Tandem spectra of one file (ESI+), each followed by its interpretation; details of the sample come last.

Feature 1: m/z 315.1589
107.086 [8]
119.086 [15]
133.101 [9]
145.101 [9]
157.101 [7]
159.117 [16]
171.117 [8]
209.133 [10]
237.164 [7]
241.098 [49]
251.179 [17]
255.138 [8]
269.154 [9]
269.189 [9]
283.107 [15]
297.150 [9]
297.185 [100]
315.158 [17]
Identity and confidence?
Ion formula C19H23O4+; adduct and structure open. Some main peaks are unassigned, so the spectrum may be mixed. Retention time: 9.1 min.

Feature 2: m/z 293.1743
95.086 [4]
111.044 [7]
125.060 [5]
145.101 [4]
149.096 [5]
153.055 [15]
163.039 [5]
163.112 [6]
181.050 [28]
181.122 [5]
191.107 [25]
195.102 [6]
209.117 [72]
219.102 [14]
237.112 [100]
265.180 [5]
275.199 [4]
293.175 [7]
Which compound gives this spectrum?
C17H25O4+; most likely C17H24O4 as [M+H]+. No structure assigned. Retention time: 9.2 min.
Peaks: 293.175 precursor | 237.112 C13H17O4+ | 219.102 C13H15O3+ | 209.117 C12H17O3+ | 195.102 C11H15O3+ | 191.107 C12H15O2+ | 181.122 C11H17O2+ | 181.050 C9H9O4+ | 163.112 C11H15O+ | 163.039 C9H7O3+ | 153.055 C8H9O3+ | 149.096 C10H13O+ | 125.060 C7H9O2+ | 111.044 C6H7O2+ | 95.086 C7H11+

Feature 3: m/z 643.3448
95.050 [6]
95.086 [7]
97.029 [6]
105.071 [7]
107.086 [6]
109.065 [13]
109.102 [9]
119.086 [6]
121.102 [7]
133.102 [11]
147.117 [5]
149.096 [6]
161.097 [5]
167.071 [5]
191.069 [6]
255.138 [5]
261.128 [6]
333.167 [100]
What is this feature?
Small ions: 149.096 C10H13O+, 147.117 C11H15+, 133.102 C10H13+, 121.102 C9H13+, 119.086 C9H11+, 109.102 C8H13+, 109.065 C7H9O+, 107.086 C8H11+, 105.071 C8H9+, 97.029 C5H5O2+, 95.086 C7H11+, 95.050 C6H7O+. Candidate ion formulas, none certain: C31H51N2O12+, score 0.13. Retention time: 9.3 min.

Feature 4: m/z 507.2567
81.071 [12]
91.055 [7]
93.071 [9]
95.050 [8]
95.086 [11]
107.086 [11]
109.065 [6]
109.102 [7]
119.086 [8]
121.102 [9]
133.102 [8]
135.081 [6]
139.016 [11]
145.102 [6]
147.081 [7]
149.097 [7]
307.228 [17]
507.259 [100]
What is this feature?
A weak lead: MGMG 16:4, C25H40O9, [M+Na]+. This ion alone may not settle the call. Retention time: 9.2 min.
Peaks: 507.259 precursor | 307.228 C19H31O3+ | 149.097 C10H13O+ | 147.081 C10H11O+ | 135.081 C9H11O+ | 133.102 C10H13+ | 121.102 C9H13+ | 119.086 C9H11+ | 109.102 C8H13+ | 109.065 C7H9O+ | 107.086 C8H11+ | 95.086 C7H11+ | 95.050 C6H7O+ | 93.071 C7H9+ | 91.055 C7H7+ | 81.071 C6H9+

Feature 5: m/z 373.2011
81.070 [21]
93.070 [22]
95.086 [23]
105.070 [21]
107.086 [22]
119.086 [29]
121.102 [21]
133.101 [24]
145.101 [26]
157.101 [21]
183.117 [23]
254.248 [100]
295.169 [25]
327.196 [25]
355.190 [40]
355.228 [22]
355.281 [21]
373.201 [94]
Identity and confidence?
Ion formula C22H29O5+; adduct and structure open. Retention time: 9.5 min.
Peaks: 373.201 precursor | 327.196 C21H27O3+ | 183.117 C14H15+ | 157.101 C12H13+ | 133.101 C10H13+ | 121.102 C9H13+ | 119.086 C9H11+ | 107.086 C8H11+ | 105.070 C8H9+ | 95.086 C7H11+ | 93.070 C7H9+ | 81.070 C6H9+

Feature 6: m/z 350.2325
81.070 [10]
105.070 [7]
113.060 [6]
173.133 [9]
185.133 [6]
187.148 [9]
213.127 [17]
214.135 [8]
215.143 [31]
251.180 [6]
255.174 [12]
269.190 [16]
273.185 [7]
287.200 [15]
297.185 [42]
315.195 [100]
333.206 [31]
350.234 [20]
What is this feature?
C20H32NO4+; most likely C20H28O4 as [M+NH4]+. No structure assigned. Retention time: 9.5 min.

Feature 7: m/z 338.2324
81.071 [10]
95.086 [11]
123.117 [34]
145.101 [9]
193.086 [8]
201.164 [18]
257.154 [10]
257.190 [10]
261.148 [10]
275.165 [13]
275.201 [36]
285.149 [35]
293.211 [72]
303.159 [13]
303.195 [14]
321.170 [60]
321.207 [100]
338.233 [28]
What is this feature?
C19H32NO4+; most likely C19H28O4 as [M+NH4]+. No structure assigned. Retention time: 9.3 min.

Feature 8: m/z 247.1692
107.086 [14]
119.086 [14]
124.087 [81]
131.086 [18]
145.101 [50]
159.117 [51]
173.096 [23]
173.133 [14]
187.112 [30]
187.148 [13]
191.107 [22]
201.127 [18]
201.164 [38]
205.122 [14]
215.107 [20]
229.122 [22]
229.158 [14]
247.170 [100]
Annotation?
Ion formula C16H23O2+; adduct and structure open. Retention time: 9.5 min.
Peaks: 247.170 precursor | 205.122 C13H17O2+ | 201.164 C15H21+ | 201.127 C14H17O+ | 191.107 C12H15O2+ | 187.148 C14H19+ | 187.112 C13H15O+ | 173.133 C13H17+ | 159.117 C12H15+ | 131.086 C10H11+ | 119.086 C9H11+ | 107.086 C8H11+

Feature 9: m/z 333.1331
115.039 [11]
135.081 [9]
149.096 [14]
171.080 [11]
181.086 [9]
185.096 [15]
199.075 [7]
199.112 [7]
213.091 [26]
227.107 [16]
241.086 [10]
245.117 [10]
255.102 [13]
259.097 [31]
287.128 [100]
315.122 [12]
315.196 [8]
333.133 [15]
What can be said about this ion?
C18H21O6+; most likely C18H20O6 as [M+H]+. No structure assigned. Retention time: 9.4 min.
Peaks: 333.133 precursor | 287.128 C17H19O4+ | 259.097 C15H15O4+ | 255.102 C16H15O3+ | 245.117 C15H17O3+ | 241.086 C15H13O3+ | 227.107 C15H15O2+ | 213.091 C14H13O2+ | 199.112 C14H15O+ | 199.075 C13H11O2+ | 185.096 C13H13O+ | 181.086 C10H13O3+ | 171.080 C12H11O+ | 149.096 C10H13O+ | 135.081 C9H11O+ | 115.039 C5H7O3+

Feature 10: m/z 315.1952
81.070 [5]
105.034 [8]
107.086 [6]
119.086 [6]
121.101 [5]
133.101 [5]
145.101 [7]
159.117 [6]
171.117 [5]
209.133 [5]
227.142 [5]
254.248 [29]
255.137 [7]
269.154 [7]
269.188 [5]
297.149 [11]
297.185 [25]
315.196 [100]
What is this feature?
Ion formula C20H27O3+; adduct and structure open. Retention time: 9.4 min.
Peaks: 315.196 precursor | 297.185 C20H25O2+ | 269.154 C18H21O2+ | 209.133 C16H17+ | 171.117 C13H15+ | 159.117 C12H15+ | 133.101 C10H13+ | 121.101 C9H13+ | 119.086 C9H11+ | 107.086 C8H11+ | 105.034 C7H5O+ | 81.070 C6H9+

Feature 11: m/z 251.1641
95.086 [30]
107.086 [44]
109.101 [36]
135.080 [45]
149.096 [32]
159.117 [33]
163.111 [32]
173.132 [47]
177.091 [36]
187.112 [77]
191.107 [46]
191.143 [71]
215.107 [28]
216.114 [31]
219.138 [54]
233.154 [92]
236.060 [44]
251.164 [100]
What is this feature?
C15H23O3+; most likely C15H22O3 as [M+H]+. No structure assigned. Retention time: 9.4 min.
Peaks: 251.164 precursor | 233.154 C15H21O2+ | 219.138 C14H19O2+ | 191.143 C13H19O+ | 191.107 C12H15O2+ | 187.112 C13H15O+ | 177.091 C11H13O2+ | 173.132 C13H17+ | 159.117 C12H15+ | 149.096 C10H13O+ | 135.080 C9H11O+ | 109.101 C8H13+ | 107.086 C8H11+ | 95.086 C7H11+

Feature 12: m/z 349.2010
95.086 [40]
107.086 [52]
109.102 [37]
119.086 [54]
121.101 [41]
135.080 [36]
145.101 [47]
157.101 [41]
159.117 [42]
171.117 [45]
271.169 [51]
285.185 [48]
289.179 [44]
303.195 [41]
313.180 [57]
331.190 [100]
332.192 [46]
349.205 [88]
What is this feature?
C20H29O5+; most likely C20H28O5 as [M+H]+. No structure assigned. Retention time: 9.3 min.
Peaks: 349.205 precursor | 303.195 C19H27O3+ | 171.117 C13H15+ | 159.117 C12H15+ | 157.101 C12H13+ | 135.080 C9H11O+ | 121.101 C9H13+ | 119.086 C9H11+ | 109.102 C8H13+ | 107.086 C8H11+ | 95.086 C7H11+

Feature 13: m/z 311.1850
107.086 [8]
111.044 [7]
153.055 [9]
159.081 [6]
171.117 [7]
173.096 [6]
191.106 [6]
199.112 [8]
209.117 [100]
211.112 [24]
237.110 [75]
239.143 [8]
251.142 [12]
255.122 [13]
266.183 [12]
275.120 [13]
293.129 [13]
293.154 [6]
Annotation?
Tentative composition C17H27O5+. Retention time: 9.4 min.

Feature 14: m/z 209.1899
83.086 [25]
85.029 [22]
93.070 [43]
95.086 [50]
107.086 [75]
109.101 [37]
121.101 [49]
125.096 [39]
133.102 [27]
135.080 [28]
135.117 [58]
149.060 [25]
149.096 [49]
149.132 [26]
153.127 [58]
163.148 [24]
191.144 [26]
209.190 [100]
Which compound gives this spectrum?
Ion formula C14H25O+; adduct and structure open. Retention time: 9.5 min.
Candidates for C14H26O2 [M+H-H2O]+, with the chance of each: 2,4,7,9-Tetramethyl-5-decyne-4,7-diol, CC(C)CC(C)(O)C#CC(C)(O)CC(C)C, p=0.30 | none of these, p=0.70
Peaks: 209.190 precursor | 163.148 C12H19+ | 153.127 C10H17O+ | 149.132 C11H17+ | 135.117 C10H15+ | 125.096 C8H13O+ | 121.101 C9H13+ | 109.101 C8H13+ | 107.086 C8H11+ | 95.086 C7H11+ | 93.070 C7H9+ | 83.086 C6H11+

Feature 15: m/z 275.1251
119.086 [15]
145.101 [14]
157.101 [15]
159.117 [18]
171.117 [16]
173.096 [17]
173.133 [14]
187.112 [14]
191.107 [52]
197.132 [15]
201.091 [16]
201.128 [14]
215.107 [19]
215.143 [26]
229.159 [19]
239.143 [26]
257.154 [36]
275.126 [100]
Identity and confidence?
C14H20NaO4+; most likely C14H20O4 as [M+Na]+. No structure assigned. This ion alone may not settle the call. Retention time: 9.5 min.
Peaks: 275.126 precursor | 215.107 C14H15O2+ | 201.128 C14H17O+ | 201.091 C13H13O2+ | 191.107 C12H15O2+ | 187.112 C13H15O+ | 173.133 C13H17+ | 171.117 C13H15+ | 159.117 C12H15+ | 157.101 C12H13+ | 119.086 C9H11+

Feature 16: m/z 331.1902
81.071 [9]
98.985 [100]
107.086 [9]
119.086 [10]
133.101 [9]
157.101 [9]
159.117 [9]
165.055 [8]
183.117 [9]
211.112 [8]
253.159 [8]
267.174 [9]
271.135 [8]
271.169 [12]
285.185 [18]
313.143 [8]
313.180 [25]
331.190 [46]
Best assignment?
Ion formula C20H27O4+; adduct and structure open. Retention time: 9.3 min.

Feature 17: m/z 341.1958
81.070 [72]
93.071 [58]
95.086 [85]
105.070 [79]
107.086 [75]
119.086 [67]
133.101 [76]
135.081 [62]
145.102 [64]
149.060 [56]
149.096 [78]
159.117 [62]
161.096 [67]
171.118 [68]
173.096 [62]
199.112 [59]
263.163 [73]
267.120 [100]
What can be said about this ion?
Tentative composition C18H29O6+. Retention time: 9.4 min.
Peaks: 171.118 C13H15+ | 161.096 C11H13O+ | 159.117 C12H15+ | 149.096 C10H13O+ | 149.060 C9H9O2+ | 135.081 C9H11O+ | 133.101 C10H13+ | 119.086 C9H11+ | 107.086 C8H11+ | 105.070 C8H9+ | 95.086 C7H11+ | 93.071 C7H9+ | 81.070 C6H9+

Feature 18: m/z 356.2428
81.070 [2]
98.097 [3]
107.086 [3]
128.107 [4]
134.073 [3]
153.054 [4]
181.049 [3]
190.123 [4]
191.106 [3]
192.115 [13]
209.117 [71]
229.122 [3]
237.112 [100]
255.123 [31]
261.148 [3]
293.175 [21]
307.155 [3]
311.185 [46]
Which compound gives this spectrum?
C19H34NO5+; most likely C19H30O5 as [M+NH4]+. No structure assigned. Retention time: 9.2 min.
Peaks: 311.185 C17H27O5+ | 293.175 C17H25O4+ | 255.123 C13H19O5+ | 209.117 C12H17O3+ | 192.115 C12H16O2+• | 153.054 C8H9O3+

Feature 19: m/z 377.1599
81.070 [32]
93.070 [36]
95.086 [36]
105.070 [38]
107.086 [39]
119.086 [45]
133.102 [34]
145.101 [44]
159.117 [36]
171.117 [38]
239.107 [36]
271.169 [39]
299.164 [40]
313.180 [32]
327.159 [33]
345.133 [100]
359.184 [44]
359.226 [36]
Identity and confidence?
Tentative composition C20H25O7+. Retention time: 9.3 min.
Peaks: 345.133 C19H21O6+ | 271.169 C18H23O2+ | 239.107 C16H15O2+ | 171.117 C13H15+ | 159.117 C12H15+ | 133.102 C10H13+ | 119.086 C9H11+ | 107.086 C8H11+ | 105.070 C8H9+ | 95.086 C7H11+ | 93.070 C7H9+ | 81.070 C6H9+

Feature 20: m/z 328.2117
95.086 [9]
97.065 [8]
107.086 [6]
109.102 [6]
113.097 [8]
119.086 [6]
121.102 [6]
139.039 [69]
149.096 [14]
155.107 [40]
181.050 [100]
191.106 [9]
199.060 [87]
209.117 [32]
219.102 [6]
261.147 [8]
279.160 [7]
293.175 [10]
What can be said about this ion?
C17H30NO5+; most likely C17H26O5 as [M+NH4]+. No structure assigned. Retention time: 9.2 min.
Peaks: 293.175 C17H25O4+ | 279.160 C16H23O4+ | 209.117 C12H17O3+ | 199.060 C9H11O5+ | 155.107 C9H15O2+ | 149.096 C10H13O+ | 139.039 C7H7O3+ | 121.102 C9H13+ | 119.086 C9H11+ | 113.097 C7H13O+ | 109.102 C8H13+ | 107.086 C8H11+ | 97.065 C6H9O+ | 95.086 C7H11+

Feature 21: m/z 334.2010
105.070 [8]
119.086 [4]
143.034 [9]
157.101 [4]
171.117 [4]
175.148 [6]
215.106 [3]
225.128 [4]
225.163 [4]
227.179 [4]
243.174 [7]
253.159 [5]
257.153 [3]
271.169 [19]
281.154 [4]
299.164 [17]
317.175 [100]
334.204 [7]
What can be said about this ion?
C19H28NO4+; most likely C19H24O4 as [M+NH4]+. No structure assigned. Retention time: 9.5 min.

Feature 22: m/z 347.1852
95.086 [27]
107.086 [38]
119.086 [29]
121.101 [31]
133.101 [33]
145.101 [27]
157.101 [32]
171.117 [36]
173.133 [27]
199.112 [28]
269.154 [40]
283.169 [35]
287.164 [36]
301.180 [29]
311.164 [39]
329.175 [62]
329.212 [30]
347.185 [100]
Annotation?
Ion formula C20H27O5+; adduct and structure open. Retention time: 9.3 min.
Peaks: 347.185 precursor | 311.164 C20H23O3+ | 301.180 C19H25O3+ | 287.164 C18H23O3+ | 283.169 C19H23O2+ | 269.154 C18H21O2+ | 199.112 C14H15O+ | 173.133 C13H17+ | 171.117 C13H15+ | 157.101 C12H13+ | 133.101 C10H13+ | 121.101 C9H13+ | 119.086 C9H11+ | 107.086 C8H11+ | 95.086 C7H11+

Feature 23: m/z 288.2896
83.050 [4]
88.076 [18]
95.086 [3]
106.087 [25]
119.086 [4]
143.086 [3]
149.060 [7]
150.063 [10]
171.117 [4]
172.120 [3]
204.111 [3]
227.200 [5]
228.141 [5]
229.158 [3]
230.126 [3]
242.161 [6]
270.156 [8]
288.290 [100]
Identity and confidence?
Ion formula C17H38NO2+; adduct and structure open. Retention time: 9.2 min.

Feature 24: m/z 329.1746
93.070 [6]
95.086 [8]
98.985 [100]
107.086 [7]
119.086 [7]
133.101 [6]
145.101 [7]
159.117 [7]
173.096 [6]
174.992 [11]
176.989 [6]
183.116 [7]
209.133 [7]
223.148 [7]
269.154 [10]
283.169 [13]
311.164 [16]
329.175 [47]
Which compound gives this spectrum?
Ion formula C20H25O4+; adduct and structure open. Some main peaks are unassigned, so the spectrum may be mixed. Retention time: 9.4 min.

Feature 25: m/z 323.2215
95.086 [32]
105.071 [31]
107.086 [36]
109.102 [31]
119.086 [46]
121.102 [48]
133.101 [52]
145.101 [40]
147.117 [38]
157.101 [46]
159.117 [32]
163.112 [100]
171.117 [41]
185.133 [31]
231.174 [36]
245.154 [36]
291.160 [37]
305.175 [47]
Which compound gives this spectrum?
C19H31O4+; most likely C19H30O4 as [M+H]+. No structure assigned. Retention time: 9.3 min.
Candidates for C19H30O4 [M+H]+, with the chance of each: COC(=O)C1(C)CCCC2(C)C3CCC4(C)OCC3(CCC12)O4, p=0.08 | CC12CCC(O)CC1=CC(O)C1C2CCC2(C)C(O)C(O)CC12, p=0.03 | none of these, p=0.89
Peaks: 245.154 C16H21O2+ | 171.117 C13H15+ | 163.112 C11H15O+ | 159.117 C12H15+ | 157.101 C12H13+ | 147.117 C11H15+ | 133.101 C10H13+ | 121.102 C9H13+ | 119.086 C9H11+ | 109.102 C8H13+ | 107.086 C8H11+ | 105.071 C8H9+ | 95.086 C7H11+

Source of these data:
Source given for the study: environmental samples
Instrument: Q Exactive
Preparation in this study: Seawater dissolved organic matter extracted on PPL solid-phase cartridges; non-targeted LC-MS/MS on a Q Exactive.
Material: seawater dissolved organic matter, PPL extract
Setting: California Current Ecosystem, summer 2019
Extract: PPL solid-phase extraction
Project: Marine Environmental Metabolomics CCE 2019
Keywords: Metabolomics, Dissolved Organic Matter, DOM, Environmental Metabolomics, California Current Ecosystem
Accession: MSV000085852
